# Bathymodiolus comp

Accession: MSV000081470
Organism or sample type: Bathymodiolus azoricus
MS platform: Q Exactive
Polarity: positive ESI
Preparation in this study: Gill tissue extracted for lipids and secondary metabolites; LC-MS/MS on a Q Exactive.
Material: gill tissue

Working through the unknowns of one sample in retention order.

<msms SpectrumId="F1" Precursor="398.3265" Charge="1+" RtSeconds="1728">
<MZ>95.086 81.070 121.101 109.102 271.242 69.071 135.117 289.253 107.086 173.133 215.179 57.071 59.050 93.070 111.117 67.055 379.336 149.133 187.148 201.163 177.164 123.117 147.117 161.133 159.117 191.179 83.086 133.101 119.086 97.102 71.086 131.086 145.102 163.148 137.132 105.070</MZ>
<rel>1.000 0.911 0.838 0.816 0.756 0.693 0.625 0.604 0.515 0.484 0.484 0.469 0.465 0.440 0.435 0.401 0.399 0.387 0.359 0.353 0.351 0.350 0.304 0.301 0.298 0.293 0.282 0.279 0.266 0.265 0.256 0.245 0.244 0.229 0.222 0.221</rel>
<ann>"C7H11+" "C6H9+" "C9H13+" "C8H13+" "C20H31+ loss of C3H13NO4" "C5H9+" "C10H15+" "C20H33O+ loss of C3H11NO3" "C8H11+" "C13H17+" "C16H23+ loss of C7H21NO4" "C4H9+" "C3H7O+" "C7H9+" "C8H15+" "C5H7+" "" "C11H17+" "C14H19+" "" "C13H21+" "C9H15+" "C11H15+" "C12H17+" "C12H15+" "C14H23+" "C6H11+" "C10H13+" "C9H11+" "C7H13+" "C5H11+" "C10H11+" "C11H13+" "" "C10H17+" "C8H9+"</ann>
</msms>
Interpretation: Likely the lipid MG 20:3 (C23H40O4, [M+NH4]+). (p = 0.80)

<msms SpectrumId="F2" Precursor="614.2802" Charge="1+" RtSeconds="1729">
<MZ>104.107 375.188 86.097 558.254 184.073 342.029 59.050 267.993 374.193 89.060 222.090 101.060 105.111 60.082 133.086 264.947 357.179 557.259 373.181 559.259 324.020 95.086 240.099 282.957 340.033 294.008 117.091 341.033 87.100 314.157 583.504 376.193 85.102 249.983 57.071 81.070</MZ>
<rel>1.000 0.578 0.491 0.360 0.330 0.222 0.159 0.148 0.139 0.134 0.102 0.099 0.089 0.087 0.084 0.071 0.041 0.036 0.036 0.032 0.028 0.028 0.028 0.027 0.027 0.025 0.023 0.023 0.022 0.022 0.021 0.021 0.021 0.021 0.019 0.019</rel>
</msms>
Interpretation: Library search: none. No confident formula. Small ions: 133.086 C6H13O3+, 104.107 C5H14NO+, 101.060 C5H9O2+, 89.060 C4H9O2+, 86.097 C5H12N+, 60.082 C3H10N+.

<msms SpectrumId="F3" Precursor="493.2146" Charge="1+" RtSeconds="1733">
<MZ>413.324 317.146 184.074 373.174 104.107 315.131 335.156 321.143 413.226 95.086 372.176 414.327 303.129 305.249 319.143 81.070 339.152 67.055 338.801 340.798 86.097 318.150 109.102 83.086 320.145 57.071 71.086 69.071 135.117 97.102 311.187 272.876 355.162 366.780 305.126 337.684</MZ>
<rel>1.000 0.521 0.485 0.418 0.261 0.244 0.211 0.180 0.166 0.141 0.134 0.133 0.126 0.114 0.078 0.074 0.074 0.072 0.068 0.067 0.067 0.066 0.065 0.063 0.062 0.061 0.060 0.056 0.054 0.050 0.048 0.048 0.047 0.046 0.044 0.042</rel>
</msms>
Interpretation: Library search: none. No confident formula. Small ions: 135.117 C10H15+, 109.102 C8H13+, 104.107 C5H14NO+, 97.102 C7H13+, 95.086 C7H11+, 86.097 C5H12N+, 83.086 C6H11+, 81.070 C6H9+, 71.086 C5H11+, 69.071 C5H9+, 67.055 C5H7+.

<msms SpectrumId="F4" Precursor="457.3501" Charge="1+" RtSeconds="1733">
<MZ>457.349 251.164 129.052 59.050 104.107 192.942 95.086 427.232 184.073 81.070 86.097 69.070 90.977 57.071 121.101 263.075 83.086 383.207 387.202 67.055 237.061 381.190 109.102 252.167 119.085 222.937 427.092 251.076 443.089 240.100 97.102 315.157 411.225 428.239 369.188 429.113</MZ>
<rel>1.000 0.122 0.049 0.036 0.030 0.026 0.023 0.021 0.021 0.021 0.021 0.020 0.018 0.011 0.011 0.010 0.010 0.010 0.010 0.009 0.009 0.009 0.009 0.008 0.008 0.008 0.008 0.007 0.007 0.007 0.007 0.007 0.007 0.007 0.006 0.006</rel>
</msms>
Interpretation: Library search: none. No confident formula. Small ions: 121.101 C9H13+, 119.085 C9H11+, 109.102 C8H13+, 104.107 C5H14NO+, 97.102 C7H13+, 95.086 C7H11+, 86.097 C5H12N+, 83.086 C6H11+, 81.070 C6H9+, 69.070 C5H9+, 67.055 C5H7+, 59.050 C3H7O+, 57.071 C4H9+.

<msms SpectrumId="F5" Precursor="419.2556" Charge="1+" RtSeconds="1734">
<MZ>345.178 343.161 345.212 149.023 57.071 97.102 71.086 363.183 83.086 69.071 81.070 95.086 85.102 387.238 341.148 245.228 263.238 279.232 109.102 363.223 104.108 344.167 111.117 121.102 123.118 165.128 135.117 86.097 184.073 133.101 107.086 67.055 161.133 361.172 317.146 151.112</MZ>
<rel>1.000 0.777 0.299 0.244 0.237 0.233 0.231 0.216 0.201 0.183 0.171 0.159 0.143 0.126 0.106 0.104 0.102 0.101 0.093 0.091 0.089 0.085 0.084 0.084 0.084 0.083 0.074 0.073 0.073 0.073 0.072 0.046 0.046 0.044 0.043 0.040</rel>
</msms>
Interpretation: The ion is C23H40KO4+. This ion alone may not settle the call.

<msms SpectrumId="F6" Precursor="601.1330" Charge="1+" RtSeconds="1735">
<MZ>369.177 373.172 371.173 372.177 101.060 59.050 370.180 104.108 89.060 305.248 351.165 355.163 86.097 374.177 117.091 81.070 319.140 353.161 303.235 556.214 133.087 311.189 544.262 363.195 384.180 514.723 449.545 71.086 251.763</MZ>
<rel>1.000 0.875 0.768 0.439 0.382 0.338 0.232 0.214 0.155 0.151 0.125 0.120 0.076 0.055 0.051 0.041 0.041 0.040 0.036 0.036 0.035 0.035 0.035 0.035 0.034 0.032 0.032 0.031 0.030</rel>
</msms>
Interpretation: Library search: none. No confident formula. Small ions: 117.091 C6H13O2+, 104.108 C5H14NO+, 101.060 C5H9O2+, 89.060 C4H9O2+, 86.097 C5H12N+, 59.050 C3H7O+.

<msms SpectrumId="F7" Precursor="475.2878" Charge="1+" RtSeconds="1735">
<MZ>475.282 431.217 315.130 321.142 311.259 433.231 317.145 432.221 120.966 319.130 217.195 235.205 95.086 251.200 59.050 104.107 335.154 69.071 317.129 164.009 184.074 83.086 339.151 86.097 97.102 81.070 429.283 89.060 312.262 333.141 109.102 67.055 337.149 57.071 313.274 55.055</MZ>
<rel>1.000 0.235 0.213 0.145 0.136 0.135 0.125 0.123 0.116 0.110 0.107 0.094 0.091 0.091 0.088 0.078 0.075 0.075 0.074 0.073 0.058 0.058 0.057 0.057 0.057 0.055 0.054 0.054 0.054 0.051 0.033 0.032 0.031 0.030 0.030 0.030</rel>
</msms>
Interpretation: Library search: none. No confident formula. Mass differences fit CH2O2 to 429.283. Small ions: 109.102 C8H13+, 104.107 C5H14NO+, 97.102 C7H13+, 95.086 C7H11+, 89.060 C4H9O2+, 86.097 C5H12N+, 83.086 C6H11+, 81.070 C6H9+, 69.071 C5H9+, 67.055 C5H7+.

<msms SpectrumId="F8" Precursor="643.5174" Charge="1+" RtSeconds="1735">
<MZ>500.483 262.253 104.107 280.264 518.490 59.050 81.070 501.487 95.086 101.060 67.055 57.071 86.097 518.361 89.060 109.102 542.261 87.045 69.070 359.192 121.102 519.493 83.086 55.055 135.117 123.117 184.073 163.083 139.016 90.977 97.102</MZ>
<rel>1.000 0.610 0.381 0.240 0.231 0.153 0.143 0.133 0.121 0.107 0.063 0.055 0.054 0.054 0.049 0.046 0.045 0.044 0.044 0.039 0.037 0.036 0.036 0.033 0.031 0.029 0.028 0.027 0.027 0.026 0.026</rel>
<ann>"C34H62NO+ loss of C2H10NO4P" "C18H32N+" "C5H14NO+" "C18H34NO+" "" "C3H7O+" "C6H9+" "" "C7H11+" "C5H9O2+" "C5H7+" "C4H9+" "C5H12N+" "" "" "C8H13+" "" "C4H7O2+" "C5H9+" "" "" "" "" "" "" "" "" "" "" "" ""</ann>
</msms>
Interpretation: [M+H]+ of C36H71N2O5P; a weak lead is CCCCCCCCCC=CCCC=CC(O)C(COP(=O)(O)CCN)NC(=O)CCCCCCCCCCCCCCC or something close to it. Likely class: Sphingolipids. (p = 0.52).
Possible structures for C36H71N2O5P [M+H]+ (probability): CCCCCCCCCC=CCCC=CC(O)C(COP(=O)(O)CCN)NC(=O)CCCCCCCCCCCCCCC 0.37; none of these 0.63
